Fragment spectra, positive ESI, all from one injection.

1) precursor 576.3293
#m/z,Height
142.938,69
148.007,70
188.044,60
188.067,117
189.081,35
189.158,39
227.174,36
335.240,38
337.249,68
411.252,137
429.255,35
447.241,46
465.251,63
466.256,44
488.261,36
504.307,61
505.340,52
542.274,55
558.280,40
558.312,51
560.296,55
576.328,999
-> Ion C33H47NNaO6+, likely [M+Na]+ of C33H47NO6; structure open. Another ion of the same compound would help confirm this. Retention time: 5.0 min.
Peaks:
576.328 C33H47NNaO6+ precursor
560.296 C32H43NNaO6+
335.240 C17H35O6+
188.067 C9H11NNaO2+

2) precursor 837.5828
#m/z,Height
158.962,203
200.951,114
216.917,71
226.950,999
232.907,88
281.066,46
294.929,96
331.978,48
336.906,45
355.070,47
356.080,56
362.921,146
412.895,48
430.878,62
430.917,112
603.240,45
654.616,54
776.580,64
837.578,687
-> Tentative composition C46H86KO10+. Another ion of the same compound would help confirm this. Much of the strong signal is not assigned to this ion. Retention time: 9.2 min.

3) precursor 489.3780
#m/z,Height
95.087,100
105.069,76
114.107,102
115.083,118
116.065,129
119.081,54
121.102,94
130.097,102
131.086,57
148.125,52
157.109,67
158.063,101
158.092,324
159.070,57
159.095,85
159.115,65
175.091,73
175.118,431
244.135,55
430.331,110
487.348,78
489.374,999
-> Ion C28H49N4O3+, likely [M+H]+ of C28H48N4O3; structure open. Class: Carboxylic acids and derivatives. Retention time: 5.8 min.
Peaks:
489.374 C28H49N4O3+ precursor
430.331 C27H44NO3+
175.118 C6H15N4O2+
158.092 C6H12N3O2+
131.086 C10H11+
130.097 C5H12N3O+
119.081 C4H11N2O2+
105.069 C8H9+

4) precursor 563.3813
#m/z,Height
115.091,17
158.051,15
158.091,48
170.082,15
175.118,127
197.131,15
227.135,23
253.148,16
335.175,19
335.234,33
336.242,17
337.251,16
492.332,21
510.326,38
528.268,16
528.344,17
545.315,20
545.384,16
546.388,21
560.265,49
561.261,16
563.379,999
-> Ion C30H51N4O6+, likely [M+H]+ of C30H50N4O6; structure open. This scan alone may not settle the call. Retention time: 3.9 min.
Chance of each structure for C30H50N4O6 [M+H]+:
CC(CCC(=O)NC(CCCNC(=N)N)C(=O)O)C1CCC2C3C(O)CC4CC(=O)CCC4(C)C3CC(O)C12C (in silico), p=0.10
not listed, p=0.90
Peaks:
563.379 C30H51N4O6+ precursor
528.344 C30H46N3O5+
492.332 C28H46NO6+
337.251 C24H33O+
253.148 C8H21N4O5+
227.135 C6H19N4O5+
197.131 C15H17+
175.118 C6H15N4O2+
170.082 C8H12NO3+
158.091 C6H12N3O2+

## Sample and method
Source given for the study: animalia
MS platform: maXis
Preparation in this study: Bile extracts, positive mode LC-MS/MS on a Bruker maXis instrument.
Method: positive mode LC-MS/MS, maXis
Material: bile
Project: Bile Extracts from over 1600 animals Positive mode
